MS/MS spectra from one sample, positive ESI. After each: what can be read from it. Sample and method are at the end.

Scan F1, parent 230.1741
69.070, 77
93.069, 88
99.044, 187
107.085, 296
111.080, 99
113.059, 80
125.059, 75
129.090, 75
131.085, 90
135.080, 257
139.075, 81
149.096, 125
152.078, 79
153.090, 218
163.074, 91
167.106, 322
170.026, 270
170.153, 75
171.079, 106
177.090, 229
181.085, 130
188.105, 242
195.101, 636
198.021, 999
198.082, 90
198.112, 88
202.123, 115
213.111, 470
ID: The ion is C12H24NO3+. RT = 272 s

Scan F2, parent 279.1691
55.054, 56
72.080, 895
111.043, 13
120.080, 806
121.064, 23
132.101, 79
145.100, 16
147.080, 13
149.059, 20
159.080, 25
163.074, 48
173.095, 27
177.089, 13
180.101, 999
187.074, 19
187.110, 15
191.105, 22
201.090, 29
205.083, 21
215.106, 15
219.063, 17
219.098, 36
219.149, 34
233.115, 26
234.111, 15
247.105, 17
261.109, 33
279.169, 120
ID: [M+H]+ of C15H22N2O3; a weak lead is COC(=O)C(Cc1ccccc1)NC(=O)C(N)C(C)C or something close to it. Class: Carboxylic acids and derivatives. Confidence 0.58. RT = 272 s.
Assigned peaks: 55.054 = C4H7+; 72.080 = C4H10N+; 120.080 = C8H10N+ loss of C7H13NO3; 132.101 = C6H14NO2+ loss of C9H9NO; 163.074 = C10H11O2+ loss of C5H12N2O; 180.101 = C10H14NO2+ loss of C5H9NO; 279.169 = C15H23N2O3+ precursor
Possible structures for C15H22N2O3 [M+H]+ (probability): 0.58 COC(=O)C(Cc1ccccc1)NC(=O)C(N)C(C)C; 0.08 methyl 2-(2-aminopentanoylamino)-3-phenylpropanoate, CCCC(N)C(=O)NC(Cc1ccccc1)C(=O)OC; 0.34 not listed

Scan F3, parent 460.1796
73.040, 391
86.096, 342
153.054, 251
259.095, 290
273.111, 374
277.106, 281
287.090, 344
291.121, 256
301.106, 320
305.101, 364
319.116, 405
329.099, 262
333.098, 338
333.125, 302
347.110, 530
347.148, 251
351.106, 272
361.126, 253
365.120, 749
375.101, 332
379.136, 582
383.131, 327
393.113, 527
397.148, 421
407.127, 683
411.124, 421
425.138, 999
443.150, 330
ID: The ion is C20H30NO11+. Confidence 0.99. RT = 273 s.
Assigned peaks: 153.054 = C8H9O3+; 277.106 = C15H17O5+ loss of C5H13NO6; 291.121 = C16H19O5+ loss of C4H11NO6; 301.106 = C17H17O5+ loss of C3H13NO6; 319.116 = C17H19O6+ loss of C3H11NO5; 329.099 = C18H17O6+ loss of C2H13NO5; 347.110 = C18H19O7+ loss of C2H11NO4; 351.106 = C17H19O8+ loss of C3H11NO3; 361.126 = C19H21O7+ loss of CH9NO4; 365.120 = C18H21O8+ loss of C2H9NO3; 379.136 = C19H23O8+ loss of CH7NO3; 383.131 = C18H23O9+ loss of C2H7NO2; 397.148 = C19H25O9+ loss of CH5NO2

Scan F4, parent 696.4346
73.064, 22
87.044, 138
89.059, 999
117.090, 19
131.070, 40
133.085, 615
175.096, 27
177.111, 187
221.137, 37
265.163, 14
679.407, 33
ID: Likely HO-PEG15-OH, OCCOCCOCCOCCOCCOCCOCCOCCOCCOCCOCCOCCOCCOCCOCCO (C30H62O16, [M+NH4]+). Class: Organooxygen compounds. Confidence 0.89. RT = 275 s.
Assigned peaks: 87.044 = C4H7O2+; 89.059 = C4H9O2+ (piece *CCOCCO); 131.070 = C6H11O3+; 133.085 = C6H13O3+ (piece *CCOCCOCCO); 177.111 = C8H17O4+ (piece *CCOCCOCCOCCO)
Possible structures for C30H62O16 [M+NH4]+ (probability): 0.89 HO-PEG15-OH, OCCOCCOCCOCCOCCOCCOCCOCCOCCOCCOCCOCCOCCOCCOCCO; 0.11 not listed

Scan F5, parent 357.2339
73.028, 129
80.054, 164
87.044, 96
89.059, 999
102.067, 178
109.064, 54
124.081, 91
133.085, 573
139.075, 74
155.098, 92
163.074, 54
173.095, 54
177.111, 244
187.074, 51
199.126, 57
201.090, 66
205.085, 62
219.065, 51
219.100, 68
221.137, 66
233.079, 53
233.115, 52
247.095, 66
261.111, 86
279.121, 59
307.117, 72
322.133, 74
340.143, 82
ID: Low-mass fragments fit 139.075 C8H11O2+, 133.085 C6H13O3+, 109.064 C7H9O+, 89.059 C4H9O2+, 87.044 C4H7O2+, 73.028 C3H5O2+. Often a marker: 133.085 (polyethylene glycol unit), 89.059 (polyethylene glycol unit); isomers are possible. No confident formula. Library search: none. RT = 275 s

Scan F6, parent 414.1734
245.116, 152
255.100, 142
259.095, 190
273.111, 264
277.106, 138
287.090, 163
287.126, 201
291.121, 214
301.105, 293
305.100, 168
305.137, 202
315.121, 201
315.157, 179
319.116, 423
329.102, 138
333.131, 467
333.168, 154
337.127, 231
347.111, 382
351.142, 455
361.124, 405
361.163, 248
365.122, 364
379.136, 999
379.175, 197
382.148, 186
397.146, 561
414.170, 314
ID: C19H28NO9+; most likely C19H24O9 as [M+NH4]+. No structure assigned. Confidence 0.97. RT = 276 s.
Assigned peaks: 245.116 = C15H17O3+ loss of C4H11NO6; 255.100 = C16H15O3+ loss of C3H13NO6; 273.111 = C16H17O4+ loss of C3H11NO5; 277.106 = C15H17O5+ loss of C4H11NO4; 287.090 = C16H15O5+ loss of C3H13NO4; 287.126 = C17H19O4+ loss of C2H9NO5; 291.121 = C16H19O5+ loss of C3H9NO4; 301.105 = C17H17O5+ loss of C2H11NO4; 305.100 = C16H17O6+ loss of C3H11NO3; 305.137 = C17H21O5+ loss of C2H7NO4; 315.121 = C18H19O5+ loss of CH9NO4; 319.116 = C17H19O6+ loss of C2H9NO3; 333.131 = C18H21O6+ loss of CH7NO3; 337.127 = C17H21O7+ loss of C2H7NO2; 347.111 = C18H19O7+ loss of CH9NO2; 351.142 = C18H23O7+ loss of CH5NO2; 365.122 = C18H21O8+ loss of CH7NO; 382.148 = C18H24NO8+ loss of CH4O; 414.170 = C19H28NO9+ precursor

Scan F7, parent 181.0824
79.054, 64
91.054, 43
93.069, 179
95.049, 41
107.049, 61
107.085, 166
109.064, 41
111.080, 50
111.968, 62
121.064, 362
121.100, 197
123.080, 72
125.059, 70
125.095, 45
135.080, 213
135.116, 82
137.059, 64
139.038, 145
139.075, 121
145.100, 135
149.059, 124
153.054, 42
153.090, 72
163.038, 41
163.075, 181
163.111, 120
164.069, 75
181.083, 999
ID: Tentative composition C8H14NaO3+. RT = 276 s

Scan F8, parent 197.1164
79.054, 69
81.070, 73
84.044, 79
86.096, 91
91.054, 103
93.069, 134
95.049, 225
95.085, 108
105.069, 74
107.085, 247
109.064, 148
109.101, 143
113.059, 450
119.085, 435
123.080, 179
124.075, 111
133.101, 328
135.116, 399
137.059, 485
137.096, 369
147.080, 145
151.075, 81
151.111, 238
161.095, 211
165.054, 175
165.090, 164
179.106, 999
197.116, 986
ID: [M+H]+ of C11H16O3; best candidate, uncertain: Loliolide, CC1(C)CC(O)CC2(C)OC(=O)C=C12. Confidence 0.60. RT = 277 s.
Assigned peaks: 79.054 = C6H7+ loss of C5H10O3; 81.070 = C6H9+ loss of C5H8O3; 91.054 = C7H7+ loss of C4H10O3; 93.069 = C7H9+ loss of C4H8O3; 95.049 = C6H7O+ loss of C5H10O2; 95.085 = C7H11+ loss of C4H6O3; 105.069 = C8H9+ loss of C3H8O3; 107.085 = C8H11+ loss of C3H6O3; 109.064 = C7H9O+ loss of C4H8O2; 109.101 = C8H13+ loss of C3H4O3; 113.059 = C6H9O2+ loss of C5H8O; 119.085 = C9H11+ loss of C2H6O3; 123.080 = C8H11O+ loss of C3H6O2; 133.101 = C10H13+ loss of CH2O2 + H2O; 135.116 = C10H15+ loss of CH2O3; 137.059 = C8H9O2+ loss of C3H8O; 137.096 = C9H13O+ loss of C2H4O2; 147.080 = C10H11O+ loss of CH6O2; 151.075 = C9H11O2+ loss of C2H6O; 151.111 = C10H15O+ loss of CH2O2; 161.095 = C11H13O+ loss of 2 H2O; 165.090 = C10H13O2+ loss of CH4O; 179.106 = C11H15O2+ loss of H2O; 197.116 = C11H17O3+ precursor
Possible structures for C11H16O3 [M+H]+ (probability): 0.60 Loliolide, CC1(C)CC(O)CC2(C)OC(=O)C=C12; 0.40 not listed

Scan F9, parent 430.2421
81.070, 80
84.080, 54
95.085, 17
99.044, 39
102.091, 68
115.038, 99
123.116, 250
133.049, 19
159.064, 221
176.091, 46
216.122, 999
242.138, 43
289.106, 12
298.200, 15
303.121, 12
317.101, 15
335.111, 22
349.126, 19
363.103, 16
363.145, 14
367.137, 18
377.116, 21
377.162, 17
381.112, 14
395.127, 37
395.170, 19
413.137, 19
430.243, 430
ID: [M+H]+ of C21H35NO8; a weak lead is COC(=O)CCC(=O)OCCN1C(C)(C)CC(OC(=O)CCC(=O)OC)CC1(C)C or something close to it. Class: Carboxylic acids and derivatives. Confidence 0.52. RT = 278 s.
Assigned peaks: 81.070 = C6H9+; 84.080 = C5H10N+; 102.091 = C5H12NO+; 115.038 = C5H7O3+; 123.116 = C9H15+; 159.064 = C7H11O4+; 176.091 = C7H14NO4+; 216.122 = C10H18NO4+; 242.138 = C12H20NO4+ loss of C9H16O4; 430.243 = C21H36NO8+ precursor
Possible structures for C21H35NO8 [M+H]+ (probability): 0.27 COC(=O)CCC(=O)OCCN1C(C)(C)CC(OC(=O)CCC(=O)OC)CC1(C)C; 0.03 CC1(C)CC(OC(=O)CCCC(=O)O)CC(C)(C)N1CCOC(=O)CCCC(=O)O (in silico); 0.70 not listed

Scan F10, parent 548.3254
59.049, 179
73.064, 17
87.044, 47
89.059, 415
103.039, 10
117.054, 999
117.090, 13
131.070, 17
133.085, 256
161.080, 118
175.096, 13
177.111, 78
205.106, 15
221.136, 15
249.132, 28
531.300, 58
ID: Likely COC(=O)COCCOCCOCCOCCOCCOCCOCCOCCOCCOCCO (C23H46O13, [M+NH4]+). Class: Carboxylic acids and derivatives. Confidence 0.73. RT = 279 s.
Assigned peaks: 59.049 = C3H7O+; 87.044 = C4H7O2+; 89.059 = C4H9O2+ (piece *CCOCCO); 117.054 = C5H9O3+; 133.085 = C6H13O3+ (piece *CCOCCOCCO); 161.080 = C7H13O4+; 177.111 = C8H17O4+ (piece *CCOCCOCCOCCO); 531.300 = C23H47O13+ loss of NH3
Possible structures for C23H46O13 [M+NH4]+ (probability): 0.73 COC(=O)COCCOCCOCCOCCOCCOCCOCCOCCOCCOCCO; 0.04 O=C(O)CCOCCOCCOCCOCCOCCOCCOCCOCCOCCOCCO; 0.23 not listed

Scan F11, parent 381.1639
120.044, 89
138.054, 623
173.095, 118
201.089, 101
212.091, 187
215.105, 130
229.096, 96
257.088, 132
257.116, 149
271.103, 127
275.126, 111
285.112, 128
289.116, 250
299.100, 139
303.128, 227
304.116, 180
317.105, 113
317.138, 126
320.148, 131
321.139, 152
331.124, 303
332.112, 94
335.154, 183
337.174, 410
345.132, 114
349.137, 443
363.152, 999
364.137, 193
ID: Losses from the precursor: NH3 to 364.137, CH4O to 349.137, CO2 to 337.174. Low-mass fragments fit 138.054 C7H8NO2+. No confident formula. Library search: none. RT = 280 s

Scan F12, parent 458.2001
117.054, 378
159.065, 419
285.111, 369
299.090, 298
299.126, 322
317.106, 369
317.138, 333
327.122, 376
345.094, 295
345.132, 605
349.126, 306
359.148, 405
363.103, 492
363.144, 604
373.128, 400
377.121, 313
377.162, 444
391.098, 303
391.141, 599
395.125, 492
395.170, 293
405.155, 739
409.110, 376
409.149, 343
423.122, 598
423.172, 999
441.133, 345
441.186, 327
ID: The ion is C21H32NO10+. This scan alone may not settle the call. RT = 283 s

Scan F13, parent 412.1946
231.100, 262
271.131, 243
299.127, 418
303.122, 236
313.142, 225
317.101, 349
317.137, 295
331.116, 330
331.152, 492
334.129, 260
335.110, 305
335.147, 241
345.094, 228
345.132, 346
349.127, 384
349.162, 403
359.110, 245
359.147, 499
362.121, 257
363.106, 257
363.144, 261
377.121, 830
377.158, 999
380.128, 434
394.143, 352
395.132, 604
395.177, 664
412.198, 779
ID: Losses from the precursor: H2O + NH3 to 377.158. No confident formula. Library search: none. RT = 283 s

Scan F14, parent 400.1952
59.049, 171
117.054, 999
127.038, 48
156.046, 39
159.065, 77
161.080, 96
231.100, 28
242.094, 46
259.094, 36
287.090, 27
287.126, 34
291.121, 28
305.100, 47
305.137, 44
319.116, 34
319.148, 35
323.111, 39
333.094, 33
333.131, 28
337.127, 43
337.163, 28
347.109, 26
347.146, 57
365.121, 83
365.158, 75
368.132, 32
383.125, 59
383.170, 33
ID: C19H30NO8+; most likely C19H26O8 as [M+NH4]+. No structure assigned. This scan alone may not settle the call. Confidence 0.87. RT = 284 s.
Assigned peaks: 59.049 = C3H7O+; 117.054 = C5H9O3+; 127.038 = C6H7O3+; 159.065 = C7H11O4+; 161.080 = C7H13O4+; 305.100 = C16H17O6+ loss of C3H13NO2; 305.137 = C17H21O5+ loss of C2H9NO3; 337.127 = C17H21O7+ loss of C2H9NO; 347.146 = C19H23O6+ loss of 2 H2O + NH3; 365.158 = C19H25O7+ loss of H2O + NH3

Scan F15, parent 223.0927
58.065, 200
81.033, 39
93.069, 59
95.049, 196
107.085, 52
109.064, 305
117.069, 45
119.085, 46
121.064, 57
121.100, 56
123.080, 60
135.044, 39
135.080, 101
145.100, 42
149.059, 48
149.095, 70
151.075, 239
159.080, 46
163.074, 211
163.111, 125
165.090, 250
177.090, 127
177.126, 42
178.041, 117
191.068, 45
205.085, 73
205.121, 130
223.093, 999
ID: C10H16NaO4+; most likely C10H16O4 as [M+Na]+. No structure assigned. Confidence 0.78. RT = 284 s.
Assigned peaks: 81.033 = C5H5O+ loss of C5H11NaO3; 93.069 = C7H9+ loss of C3H7NaO4; 95.049 = C6H7O+ loss of C4H9NaO3; 107.085 = C8H11+ loss of C2H5NaO4; 109.064 = C7H9O+ loss of C3H7NaO3; 117.069 = C9H9+ loss of CH7NaO4; 119.085 = C9H11+ loss of CH5NaO4; 121.064 = C8H9O+ loss of C2H7NaO3; 121.100 = C9H13+ loss of CH3NaO4; 123.080 = C8H11O+ loss of C2H5NaO3; 135.044 = C8H7O2+ loss of C2H9NaO2; 135.080 = C9H11O+ loss of CH5NaO3; 149.059 = C9H9O2+ loss of CH7NaO2; 149.095 = C10H13O+ loss of H3NaO3; 151.075 = C9H11O2+ loss of CH5NaO2; 163.074 = C10H11O2+ loss of H5NaO2; 165.090 = C10H13O2+ loss of H3NaO2; 223.093 = C10H16NaO4+ precursor

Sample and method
Listed for the study as a whole: environmental samples, Synechococcus
MS platform: Q Exactive Plus
Preparation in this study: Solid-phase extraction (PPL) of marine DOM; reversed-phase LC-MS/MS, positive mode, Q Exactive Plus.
Method: positive mode MS2, Q Exactive Plus
Material: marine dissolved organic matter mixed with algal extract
Study: DOM Inter-Laboratory-LCMS-2021-Lab030
Keywords: DOM, Interlab study
Accession: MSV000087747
